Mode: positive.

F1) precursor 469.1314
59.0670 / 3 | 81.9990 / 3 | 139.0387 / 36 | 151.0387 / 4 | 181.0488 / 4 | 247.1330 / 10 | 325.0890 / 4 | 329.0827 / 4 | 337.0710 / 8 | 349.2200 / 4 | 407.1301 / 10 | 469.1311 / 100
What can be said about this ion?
Ion formula probably C21H25O12+. (p = 0.58). Elutes at 160 s.
Assigned peaks: m/z 139.0387 C7H7O3+; m/z 151.0387 C8H7O3+; m/z 181.0488 C9H9O4+; m/z 247.1330 C15H19O3+; m/z 337.0710 C19H13O6+; m/z 469.1311 C21H25O12+ (precursor)

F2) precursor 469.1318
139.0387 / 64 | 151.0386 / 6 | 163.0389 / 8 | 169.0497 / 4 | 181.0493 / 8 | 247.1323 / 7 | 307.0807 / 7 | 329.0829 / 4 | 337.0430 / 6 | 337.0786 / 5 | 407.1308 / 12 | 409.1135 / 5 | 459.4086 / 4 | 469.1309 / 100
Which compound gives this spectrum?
Ion formula probably C21H25O12+. (p = 0.58). Elutes at 161 s.
Assigned peaks: m/z 139.0387 C7H7O3+; m/z 151.0386 C8H7O3+; m/z 163.0389 C9H7O3+; m/z 169.0497 C8H9O4+; m/z 181.0493 C9H9O4+; m/z 247.1323 C15H19O3+; m/z 307.0807 C15H15O7+; m/z 337.0786 C12H17O11+; m/z 409.1135 C19H21O10+ loss of C2H4O2; m/z 469.1309 C21H25O12+ (precursor)

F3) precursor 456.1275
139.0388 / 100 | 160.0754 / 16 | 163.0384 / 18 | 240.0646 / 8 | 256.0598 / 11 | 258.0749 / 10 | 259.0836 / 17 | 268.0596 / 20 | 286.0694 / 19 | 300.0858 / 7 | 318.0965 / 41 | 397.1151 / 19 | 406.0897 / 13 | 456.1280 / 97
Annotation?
Ion formula probably C23H22NO9+. (p = 0.66). Elutes at 137 s.
Assigned peaks: m/z 139.0388 C7H7O3+; m/z 160.0754 C10H10NO+; m/z 163.0384 C9H7O3+; m/z 240.0646 C14H10NO3+; m/z 256.0598 C14H10NO4+; m/z 258.0749 C14H12NO4+; m/z 259.0836 C14H13NO4+•; m/z 268.0596 C15H10NO4+; m/z 286.0694 C15H12NO5+; m/z 300.0858 C16H14NO5+; m/z 318.0965 C16H16NO6+; m/z 397.1151 C21H19NO7+•; m/z 406.0897 C22H16NO7+ loss of CH6O2; m/z 456.1280 C23H22NO9+ (precursor)

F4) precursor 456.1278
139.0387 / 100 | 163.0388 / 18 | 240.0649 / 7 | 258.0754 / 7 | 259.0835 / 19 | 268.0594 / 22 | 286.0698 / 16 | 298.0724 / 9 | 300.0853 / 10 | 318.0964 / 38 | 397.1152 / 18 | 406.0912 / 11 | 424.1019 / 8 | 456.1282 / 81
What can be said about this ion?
Ion formula probably C23H22NO9+. (p = 0.66). Elutes at 147 s.
Assigned peaks: m/z 139.0387 C7H7O3+; m/z 163.0388 C9H7O3+; m/z 240.0649 C14H10NO3+; m/z 258.0754 C14H12NO4+; m/z 259.0835 C14H13NO4+•; m/z 268.0594 C15H10NO4+; m/z 286.0698 C15H12NO5+; m/z 298.0724 C16H12NO5+; m/z 300.0853 C16H14NO5+; m/z 318.0964 C16H16NO6+; m/z 397.1152 C21H19NO7+•; m/z 406.0912 C22H16NO7+ loss of CH6O2; m/z 424.1019 C22H18NO8+ loss of CH4O; m/z 456.1282 C23H22NO9+ (precursor)

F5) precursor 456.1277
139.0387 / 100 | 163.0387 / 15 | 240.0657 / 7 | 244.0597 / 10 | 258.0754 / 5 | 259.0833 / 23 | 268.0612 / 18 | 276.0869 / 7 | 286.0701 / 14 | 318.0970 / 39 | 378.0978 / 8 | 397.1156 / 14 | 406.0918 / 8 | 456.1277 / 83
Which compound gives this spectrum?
Ion formula probably C23H22NO9+. (p = 0.66). Elutes at 159 s.
Assigned peaks: m/z 139.0387 C7H7O3+; m/z 163.0387 C9H7O3+; m/z 240.0657 C14H10NO3+; m/z 244.0597 C13H10NO4+; m/z 258.0754 C14H12NO4+; m/z 259.0833 C14H13NO4+•; m/z 268.0612 C15H10NO4+; m/z 276.0869 C14H14NO5+; m/z 286.0701 C15H12NO5+; m/z 318.0970 C16H16NO6+; m/z 378.0978 C21H16NO6+ loss of C2H6O3; m/z 397.1156 C21H19NO7+•; m/z 406.0918 C22H16NO7+ loss of CH6O2; m/z 456.1277 C23H22NO9+ (precursor)

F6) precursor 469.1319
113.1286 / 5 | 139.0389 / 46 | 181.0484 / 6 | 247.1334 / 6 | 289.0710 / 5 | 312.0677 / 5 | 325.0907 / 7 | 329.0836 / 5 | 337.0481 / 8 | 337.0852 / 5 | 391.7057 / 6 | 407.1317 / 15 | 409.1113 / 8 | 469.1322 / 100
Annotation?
Mass differences fit C2H4O2 to 409.1113, C6H12O6 to 289.0710. Elutes at 150 s.

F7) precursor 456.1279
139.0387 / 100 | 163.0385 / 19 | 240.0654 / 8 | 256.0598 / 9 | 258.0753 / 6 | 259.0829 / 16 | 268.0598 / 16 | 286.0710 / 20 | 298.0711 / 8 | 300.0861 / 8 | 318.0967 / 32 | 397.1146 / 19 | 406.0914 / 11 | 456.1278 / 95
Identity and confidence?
Ion formula probably C23H22NO9+. (p = 0.66). Elutes at 141 s.
Assigned peaks: m/z 139.0387 C7H7O3+; m/z 163.0385 C9H7O3+; m/z 240.0654 C14H10NO3+; m/z 256.0598 C14H10NO4+; m/z 258.0753 C14H12NO4+; m/z 259.0829 C11H15O7+; m/z 268.0598 C15H10NO4+; m/z 286.0710 C15H12NO5+; m/z 298.0711 C16H12NO5+; m/z 300.0861 C16H14NO5+; m/z 318.0967 C16H16NO6+; m/z 397.1146 C21H19NO7+•; m/z 406.0914 C22H16NO7+ loss of CH6O2; m/z 456.1278 C23H22NO9+ (precursor)

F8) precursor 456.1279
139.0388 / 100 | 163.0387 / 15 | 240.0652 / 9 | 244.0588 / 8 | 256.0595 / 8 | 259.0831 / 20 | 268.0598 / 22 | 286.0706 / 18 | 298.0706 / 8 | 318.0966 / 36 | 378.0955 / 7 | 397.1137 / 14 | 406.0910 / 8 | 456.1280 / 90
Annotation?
Ion formula probably C23H22NO9+. (p = 0.66). Elutes at 149 s.
Assigned peaks: m/z 139.0388 C7H7O3+; m/z 163.0387 C9H7O3+; m/z 240.0652 C14H10NO3+; m/z 256.0595 C14H10NO4+; m/z 259.0831 C14H13NO4+•; m/z 268.0598 C15H10NO4+; m/z 286.0706 C15H12NO5+; m/z 298.0706 C16H12NO5+; m/z 318.0966 C16H16NO6+; m/z 378.0955 C21H16NO6+ loss of C2H6O3; m/z 397.1137 C21H19NO7+•; m/z 406.0910 C22H16NO7+ loss of CH6O2; m/z 456.1280 C23H22NO9+ (precursor)

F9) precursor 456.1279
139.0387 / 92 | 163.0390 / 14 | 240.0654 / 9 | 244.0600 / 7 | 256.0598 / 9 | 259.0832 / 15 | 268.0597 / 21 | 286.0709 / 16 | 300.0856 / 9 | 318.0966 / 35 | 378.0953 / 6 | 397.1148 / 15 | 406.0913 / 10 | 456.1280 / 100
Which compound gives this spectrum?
Ion formula probably C23H22NO9+. (p = 0.66). Elutes at 146 s.
Assigned peaks: m/z 139.0387 C7H7O3+; m/z 163.0390 C9H7O3+; m/z 240.0654 C14H10NO3+; m/z 244.0600 C13H10NO4+; m/z 256.0598 C14H10NO4+; m/z 259.0832 C14H13NO4+•; m/z 268.0597 C15H10NO4+; m/z 286.0709 C15H12NO5+; m/z 300.0856 C16H14NO5+; m/z 318.0966 C16H16NO6+; m/z 378.0953 C21H16NO6+ loss of C2H6O3; m/z 397.1148 C21H19NO7+•; m/z 406.0913 C22H16NO7+ loss of CH6O2; m/z 456.1280 C23H22NO9+ (precursor)

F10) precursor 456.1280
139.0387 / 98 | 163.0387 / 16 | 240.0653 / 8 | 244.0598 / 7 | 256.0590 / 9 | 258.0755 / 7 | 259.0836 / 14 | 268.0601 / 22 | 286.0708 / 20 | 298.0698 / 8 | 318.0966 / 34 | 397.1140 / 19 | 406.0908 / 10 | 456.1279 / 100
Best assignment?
Ion formula probably C23H22NO9+. (p = 0.66). Elutes at 151 s.
Assigned peaks: m/z 139.0387 C7H7O3+; m/z 163.0387 C9H7O3+; m/z 240.0653 C14H10NO3+; m/z 244.0598 C13H10NO4+; m/z 256.0590 C14H10NO4+; m/z 258.0755 C14H12NO4+; m/z 259.0836 C14H13NO4+•; m/z 268.0601 C15H10NO4+; m/z 286.0708 C15H12NO5+; m/z 298.0698 C16H12NO5+; m/z 318.0966 C16H16NO6+; m/z 397.1140 C21H19NO7+•; m/z 406.0908 C22H16NO7+ loss of CH6O2; m/z 456.1279 C23H22NO9+ (precursor)

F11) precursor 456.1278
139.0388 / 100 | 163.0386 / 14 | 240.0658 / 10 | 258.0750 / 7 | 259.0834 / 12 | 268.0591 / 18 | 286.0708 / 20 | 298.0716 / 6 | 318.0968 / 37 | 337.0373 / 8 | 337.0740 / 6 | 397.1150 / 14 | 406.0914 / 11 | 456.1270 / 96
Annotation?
Ion formula probably C23H22NO9+. (p = 0.66). Elutes at 157 s.
Assigned peaks: m/z 139.0388 C7H7O3+; m/z 163.0386 C9H7O3+; m/z 240.0658 C14H10NO3+; m/z 258.0750 C14H12NO4+; m/z 259.0834 C14H13NO4+•; m/z 268.0591 C15H10NO4+; m/z 286.0708 C15H12NO5+; m/z 298.0716 C16H12NO5+; m/z 318.0968 C16H16NO6+; m/z 397.1150 C21H19NO7+•; m/z 406.0914 C22H16NO7+ loss of CH6O2; m/z 456.1270 C23H22NO9+ (precursor)

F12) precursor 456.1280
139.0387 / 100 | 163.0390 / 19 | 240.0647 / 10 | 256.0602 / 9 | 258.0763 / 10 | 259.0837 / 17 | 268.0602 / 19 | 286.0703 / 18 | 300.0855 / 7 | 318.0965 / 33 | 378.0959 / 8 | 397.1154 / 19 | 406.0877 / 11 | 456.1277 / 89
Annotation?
Ion formula probably C23H22NO9+. (p = 0.66). Elutes at 148 s.
Assigned peaks: m/z 139.0387 C7H7O3+; m/z 163.0390 C9H7O3+; m/z 240.0647 C14H10NO3+; m/z 256.0602 C14H10NO4+; m/z 258.0763 C14H12NO4+; m/z 259.0837 C14H13NO4+•; m/z 268.0602 C15H10NO4+; m/z 286.0703 C15H12NO5+; m/z 300.0855 C16H14NO5+; m/z 318.0965 C16H16NO6+; m/z 378.0959 C21H16NO6+ loss of C2H6O3; m/z 397.1154 C21H19NO7+•; m/z 456.1277 C23H22NO9+ (precursor)

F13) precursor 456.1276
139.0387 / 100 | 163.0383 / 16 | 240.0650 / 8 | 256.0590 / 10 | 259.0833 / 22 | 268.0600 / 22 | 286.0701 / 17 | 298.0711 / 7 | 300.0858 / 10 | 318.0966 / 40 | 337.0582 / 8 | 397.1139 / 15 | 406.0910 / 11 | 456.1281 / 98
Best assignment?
Ion formula probably C23H22NO9+. (p = 0.66). Elutes at 130 s.
Assigned peaks: m/z 139.0387 C7H7O3+; m/z 163.0383 C9H7O3+; m/z 240.0650 C14H10NO3+; m/z 256.0590 C14H10NO4+; m/z 259.0833 C14H13NO4+•; m/z 268.0600 C15H10NO4+; m/z 286.0701 C15H12NO5+; m/z 298.0711 C16H12NO5+; m/z 300.0858 C16H14NO5+; m/z 318.0966 C16H16NO6+; m/z 397.1139 C21H19NO7+•; m/z 406.0910 C22H16NO7+ loss of CH6O2; m/z 456.1281 C23H22NO9+ (precursor)

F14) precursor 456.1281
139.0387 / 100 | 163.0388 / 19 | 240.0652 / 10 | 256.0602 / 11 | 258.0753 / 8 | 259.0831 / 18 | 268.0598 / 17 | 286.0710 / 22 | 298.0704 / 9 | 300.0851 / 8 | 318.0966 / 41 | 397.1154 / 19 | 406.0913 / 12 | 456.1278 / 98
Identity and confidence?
Ion formula probably C23H22NO9+. (p = 0.66). Elutes at 139 s.
Assigned peaks: m/z 139.0387 C7H7O3+; m/z 163.0388 C9H7O3+; m/z 240.0652 C14H10NO3+; m/z 256.0602 C14H10NO4+; m/z 258.0753 C14H12NO4+; m/z 259.0831 C14H13NO4+•; m/z 268.0598 C15H10NO4+; m/z 286.0710 C15H12NO5+; m/z 298.0704 C16H12NO5+; m/z 300.0851 C16H14NO5+; m/z 318.0966 C16H16NO6+; m/z 397.1154 C21H19NO7+•; m/z 406.0913 C22H16NO7+ loss of CH6O2; m/z 456.1278 C23H22NO9+ (precursor)

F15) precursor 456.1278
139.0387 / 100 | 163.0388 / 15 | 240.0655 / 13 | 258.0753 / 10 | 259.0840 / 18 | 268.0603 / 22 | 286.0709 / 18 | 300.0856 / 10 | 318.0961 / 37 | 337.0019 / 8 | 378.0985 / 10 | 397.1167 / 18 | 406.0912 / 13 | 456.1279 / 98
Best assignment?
Ion formula probably C23H22NO9+. (p = 0.66). Elutes at 155 s.
Assigned peaks: m/z 139.0387 C7H7O3+; m/z 163.0388 C9H7O3+; m/z 240.0655 C14H10NO3+; m/z 258.0753 C14H12NO4+; m/z 259.0840 C14H13NO4+•; m/z 268.0603 C15H10NO4+; m/z 286.0709 C15H12NO5+; m/z 300.0856 C16H14NO5+; m/z 318.0961 C16H16NO6+; m/z 378.0985 C21H16NO6+ loss of C2H6O3; m/z 397.1167 C21H19NO7+•; m/z 406.0912 C22H16NO7+ loss of CH6O2; m/z 456.1279 C23H22NO9+ (precursor)

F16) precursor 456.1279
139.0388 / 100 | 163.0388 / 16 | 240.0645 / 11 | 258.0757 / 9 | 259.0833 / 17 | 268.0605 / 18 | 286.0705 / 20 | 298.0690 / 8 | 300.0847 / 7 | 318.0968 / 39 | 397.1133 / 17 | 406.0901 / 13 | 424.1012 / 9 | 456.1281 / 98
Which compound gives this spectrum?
Ion formula probably C23H22NO9+. (p = 0.66). Elutes at 153 s.
Assigned peaks: m/z 139.0388 C7H7O3+; m/z 163.0388 C9H7O3+; m/z 240.0645 C14H10NO3+; m/z 258.0757 C14H12NO4+; m/z 259.0833 C14H13NO4+•; m/z 268.0605 C15H10NO4+; m/z 286.0705 C15H12NO5+; m/z 318.0968 C16H16NO6+; m/z 397.1133 C21H19NO7+•; m/z 406.0901 C22H16NO7+ loss of CH6O2; m/z 424.1012 C22H18NO8+ loss of CH4O; m/z 456.1281 C23H22NO9+ (precursor)

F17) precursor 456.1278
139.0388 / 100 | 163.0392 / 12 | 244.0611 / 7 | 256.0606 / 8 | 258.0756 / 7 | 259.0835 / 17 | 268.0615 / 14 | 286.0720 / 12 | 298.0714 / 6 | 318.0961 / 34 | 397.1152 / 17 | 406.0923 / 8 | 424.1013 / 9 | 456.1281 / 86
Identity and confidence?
Ion formula probably C23H22NO9+. (p = 0.66). Elutes at 160 s.
Assigned peaks: m/z 139.0388 C7H7O3+; m/z 163.0392 C9H7O3+; m/z 244.0611 C13H10NO4+; m/z 256.0606 C14H10NO4+; m/z 258.0756 C14H12NO4+; m/z 259.0835 C14H13NO4+•; m/z 268.0615 C15H10NO4+; m/z 286.0720 C15H12NO5+; m/z 298.0714 C16H12NO5+; m/z 318.0961 C16H16NO6+; m/z 397.1152 C21H19NO7+•; m/z 406.0923 C22H16NO7+ loss of CH6O2; m/z 424.1013 C22H18NO8+ loss of CH4O; m/z 456.1281 C23H22NO9+ (precursor)

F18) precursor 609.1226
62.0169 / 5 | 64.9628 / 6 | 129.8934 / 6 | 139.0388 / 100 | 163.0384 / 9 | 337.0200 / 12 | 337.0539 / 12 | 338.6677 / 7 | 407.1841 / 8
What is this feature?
Ion formula probably C30H25O14+. (p = 0.66). Elutes at 156 s.
Structure candidates for C30H24O14 [M+H]+, most likely first: Oc1cc(O)c2c(c1)OC1(c3cc(O)c(O)c(O)c3)Oc3cc(O)c4c(c3C2C1O)OC(c1cc(O)c(O)c(O)c1)C(O)C4, p=12%; not listed, p=88%
Assigned peaks: m/z 139.0388 C7H7O3+; m/z 163.0384 C9H7O3+; m/z 337.0200 C14H9O10+; m/z 337.0539 C15H13O9+

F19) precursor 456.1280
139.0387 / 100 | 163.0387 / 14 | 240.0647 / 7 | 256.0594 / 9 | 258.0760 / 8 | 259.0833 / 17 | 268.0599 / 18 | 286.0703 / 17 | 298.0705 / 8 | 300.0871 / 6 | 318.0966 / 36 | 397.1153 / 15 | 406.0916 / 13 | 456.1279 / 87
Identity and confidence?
Ion formula probably C23H22NO9+. (p = 0.66). Elutes at 143 s.
Assigned peaks: m/z 139.0387 C7H7O3+; m/z 163.0387 C9H7O3+; m/z 240.0647 C14H10NO3+; m/z 256.0594 C14H10NO4+; m/z 258.0760 C14H12NO4+; m/z 259.0833 C14H13NO4+•; m/z 268.0599 C15H10NO4+; m/z 286.0703 C15H12NO5+; m/z 298.0705 C16H12NO5+; m/z 300.0871 C16H14NO5+; m/z 318.0966 C16H16NO6+; m/z 397.1153 C21H19NO7+•; m/z 406.0916 C22H16NO7+ loss of CH6O2; m/z 456.1279 C23H22NO9+ (precursor)

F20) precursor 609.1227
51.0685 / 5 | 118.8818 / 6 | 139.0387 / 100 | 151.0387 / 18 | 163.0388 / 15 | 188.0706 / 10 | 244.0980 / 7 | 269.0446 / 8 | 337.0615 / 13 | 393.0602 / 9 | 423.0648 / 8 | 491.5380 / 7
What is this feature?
Ion formula probably C30H25O14+. (p = 0.80). Elutes at 141 s.
Assigned peaks: m/z 139.0387 C7H7O3+; m/z 151.0387 C8H7O3+; m/z 163.0388 C9H7O3+; m/z 269.0446 C15H9O5+; m/z 393.0602 C21H13O8+

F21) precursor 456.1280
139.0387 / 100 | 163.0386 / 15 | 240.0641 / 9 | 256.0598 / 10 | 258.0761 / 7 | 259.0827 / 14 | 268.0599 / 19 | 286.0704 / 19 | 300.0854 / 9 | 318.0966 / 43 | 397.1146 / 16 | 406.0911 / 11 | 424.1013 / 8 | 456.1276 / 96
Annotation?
Ion formula probably C23H22NO9+. (p = 0.66). Elutes at 142 s.
Assigned peaks: m/z 139.0387 C7H7O3+; m/z 163.0386 C9H7O3+; m/z 240.0641 C14H10NO3+; m/z 256.0598 C14H10NO4+; m/z 258.0761 C14H12NO4+; m/z 259.0827 C11H15O7+; m/z 268.0599 C15H10NO4+; m/z 286.0704 C15H12NO5+; m/z 300.0854 C16H14NO5+; m/z 318.0966 C16H16NO6+; m/z 397.1146 C21H19NO7+•; m/z 406.0911 C22H16NO7+ loss of CH6O2; m/z 424.1013 C22H18NO8+ loss of CH4O; m/z 456.1276 C23H22NO9+ (precursor)

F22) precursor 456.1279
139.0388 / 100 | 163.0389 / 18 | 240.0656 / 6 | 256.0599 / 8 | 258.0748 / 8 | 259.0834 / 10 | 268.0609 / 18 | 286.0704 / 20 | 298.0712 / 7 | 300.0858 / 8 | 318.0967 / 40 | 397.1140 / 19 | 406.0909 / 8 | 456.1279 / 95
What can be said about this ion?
Ion formula probably C23H22NO9+. (p = 0.66). Elutes at 154 s.
Assigned peaks: m/z 139.0388 C7H7O3+; m/z 163.0389 C9H7O3+; m/z 240.0656 C14H10NO3+; m/z 256.0599 C14H10NO4+; m/z 258.0748 C14H12NO4+; m/z 259.0834 C14H13NO4+•; m/z 268.0609 C15H10NO4+; m/z 286.0704 C15H12NO5+; m/z 298.0712 C16H12NO5+; m/z 300.0858 C16H14NO5+; m/z 318.0967 C16H16NO6+; m/z 397.1140 C21H19NO7+•; m/z 406.0909 C22H16NO7+ loss of CH6O2; m/z 456.1279 C23H22NO9+ (precursor)

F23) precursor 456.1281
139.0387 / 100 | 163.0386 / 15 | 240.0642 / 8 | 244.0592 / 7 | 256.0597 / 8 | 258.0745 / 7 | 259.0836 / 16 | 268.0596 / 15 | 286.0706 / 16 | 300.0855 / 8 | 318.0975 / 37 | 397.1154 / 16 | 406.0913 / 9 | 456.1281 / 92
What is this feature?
Ion formula probably C23H22NO9+. (p = 0.66). Elutes at 152 s.
Assigned peaks: m/z 139.0387 C7H7O3+; m/z 163.0386 C9H7O3+; m/z 240.0642 C14H10NO3+; m/z 244.0592 C13H10NO4+; m/z 256.0597 C14H10NO4+; m/z 258.0745 C14H12NO4+; m/z 259.0836 C14H13NO4+•; m/z 268.0596 C15H10NO4+; m/z 286.0706 C15H12NO5+; m/z 300.0855 C16H14NO5+; m/z 318.0975 C16H16NO6+; m/z 397.1154 C21H19NO7+•; m/z 406.0913 C22H16NO7+ loss of CH6O2; m/z 456.1281 C23H22NO9+ (precursor)

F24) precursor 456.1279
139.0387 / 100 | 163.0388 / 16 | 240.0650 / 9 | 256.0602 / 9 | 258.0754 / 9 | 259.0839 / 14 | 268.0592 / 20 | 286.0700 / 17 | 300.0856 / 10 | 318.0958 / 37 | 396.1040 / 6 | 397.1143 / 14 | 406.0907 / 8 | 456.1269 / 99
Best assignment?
Ion formula probably C23H22NO9+. (p = 0.66). Elutes at 156 s.
Assigned peaks: m/z 139.0387 C7H7O3+; m/z 163.0388 C9H7O3+; m/z 240.0650 C14H10NO3+; m/z 256.0602 C14H10NO4+; m/z 258.0754 C14H12NO4+; m/z 259.0839 C14H13NO4+•; m/z 268.0592 C15H10NO4+; m/z 286.0700 C15H12NO5+; m/z 300.0856 C16H14NO5+; m/z 318.0958 C16H16NO6+; m/z 397.1143 C21H19NO7+•; m/z 406.0907 C22H16NO7+ loss of CH6O2; m/z 456.1269 C23H22NO9+ (precursor)

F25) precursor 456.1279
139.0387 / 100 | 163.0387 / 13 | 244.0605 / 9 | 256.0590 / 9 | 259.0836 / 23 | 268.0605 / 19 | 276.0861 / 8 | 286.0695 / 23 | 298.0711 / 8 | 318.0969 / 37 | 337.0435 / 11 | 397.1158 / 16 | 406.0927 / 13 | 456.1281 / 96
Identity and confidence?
Ion formula probably C23H22NO9+. (p = 0.66). Elutes at 131 s.
Assigned peaks: m/z 139.0387 C7H7O3+; m/z 163.0387 C9H7O3+; m/z 244.0605 C13H10NO4+; m/z 256.0590 C14H10NO4+; m/z 259.0836 C14H13NO4+•; m/z 268.0605 C15H10NO4+; m/z 276.0861 C14H14NO5+; m/z 286.0695 C15H12NO5+; m/z 298.0711 C16H12NO5+; m/z 318.0969 C16H16NO6+; m/z 337.0435 C14H11NO9+•; m/z 397.1158 C21H19NO7+•; m/z 406.0927 C22H16NO7+ loss of CH6O2; m/z 456.1281 C23H22NO9+ (precursor)

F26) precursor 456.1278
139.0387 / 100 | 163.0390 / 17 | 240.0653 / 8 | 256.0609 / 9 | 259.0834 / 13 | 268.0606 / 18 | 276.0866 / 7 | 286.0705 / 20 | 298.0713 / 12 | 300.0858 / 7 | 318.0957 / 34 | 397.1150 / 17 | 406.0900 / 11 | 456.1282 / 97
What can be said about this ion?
Ion formula probably C23H22NO9+. (p = 0.66). Elutes at 161 s.
Assigned peaks: m/z 139.0387 C7H7O3+; m/z 163.0390 C9H7O3+; m/z 240.0653 C14H10NO3+; m/z 256.0609 C14H10NO4+; m/z 259.0834 C14H13NO4+•; m/z 268.0606 C15H10NO4+; m/z 276.0866 C14H14NO5+; m/z 286.0705 C15H12NO5+; m/z 298.0713 C16H12NO5+; m/z 300.0858 C16H14NO5+; m/z 318.0957 C16H16NO6+; m/z 397.1150 C21H19NO7+•; m/z 406.0900 C22H16NO7+ loss of CH6O2; m/z 456.1282 C23H22NO9+ (precursor)

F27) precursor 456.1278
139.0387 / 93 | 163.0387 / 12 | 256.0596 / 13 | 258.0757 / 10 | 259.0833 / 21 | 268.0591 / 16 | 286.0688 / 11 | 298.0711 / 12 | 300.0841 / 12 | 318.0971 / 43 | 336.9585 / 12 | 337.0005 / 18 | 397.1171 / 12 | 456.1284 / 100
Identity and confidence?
Ion formula probably C23H22NO9+. (p = 0.66). Elutes at 131 s.
Assigned peaks: m/z 139.0387 C7H7O3+; m/z 163.0387 C9H7O3+; m/z 256.0596 C14H10NO4+; m/z 258.0757 C14H12NO4+; m/z 259.0833 C14H13NO4+•; m/z 268.0591 C15H10NO4+; m/z 286.0688 C12H14O8+•; m/z 298.0711 C16H12NO5+; m/z 300.0841 C13H16O8+•; m/z 318.0971 C16H16NO6+; m/z 397.1171 C21H19NO7+•; m/z 456.1284 C23H22NO9+ (precursor)

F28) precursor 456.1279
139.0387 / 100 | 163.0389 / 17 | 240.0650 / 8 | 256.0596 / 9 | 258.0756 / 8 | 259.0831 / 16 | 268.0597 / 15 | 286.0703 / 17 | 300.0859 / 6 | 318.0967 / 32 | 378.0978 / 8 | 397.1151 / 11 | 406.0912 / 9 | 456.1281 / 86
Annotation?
Ion formula probably C23H22NO9+. (p = 0.66). Elutes at 145 s.
Assigned peaks: m/z 139.0387 C7H7O3+; m/z 163.0389 C9H7O3+; m/z 240.0650 C14H10NO3+; m/z 256.0596 C14H10NO4+; m/z 258.0756 C14H12NO4+; m/z 259.0831 C14H13NO4+•; m/z 268.0597 C15H10NO4+; m/z 286.0703 C15H12NO5+; m/z 300.0859 C16H14NO5+; m/z 318.0967 C16H16NO6+; m/z 378.0978 C21H16NO6+ loss of C2H6O3; m/z 397.1151 C21H19NO7+•; m/z 406.0912 C22H16NO7+ loss of CH6O2; m/z 456.1281 C23H22NO9+ (precursor)

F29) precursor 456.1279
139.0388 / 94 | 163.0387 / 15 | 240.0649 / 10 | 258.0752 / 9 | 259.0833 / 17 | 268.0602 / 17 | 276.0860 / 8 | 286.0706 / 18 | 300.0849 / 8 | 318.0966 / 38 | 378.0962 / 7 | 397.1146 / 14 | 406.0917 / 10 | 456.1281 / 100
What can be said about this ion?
Ion formula probably C23H22NO9+. (p = 0.66). Elutes at 140 s.
Assigned peaks: m/z 139.0388 C7H7O3+; m/z 163.0387 C9H7O3+; m/z 240.0649 C14H10NO3+; m/z 258.0752 C14H12NO4+; m/z 259.0833 C14H13NO4+•; m/z 268.0602 C15H10NO4+; m/z 276.0860 C14H14NO5+; m/z 286.0706 C15H12NO5+; m/z 300.0849 C16H14NO5+; m/z 318.0966 C16H16NO6+; m/z 378.0962 C21H16NO6+ loss of C2H6O3; m/z 397.1146 C21H19NO7+•; m/z 406.0917 C22H16NO7+ loss of CH6O2; m/z 456.1281 C23H22NO9+ (precursor)

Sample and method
Organism: Laurus nobilis
Instrument: Orbitrap Fusion
Sample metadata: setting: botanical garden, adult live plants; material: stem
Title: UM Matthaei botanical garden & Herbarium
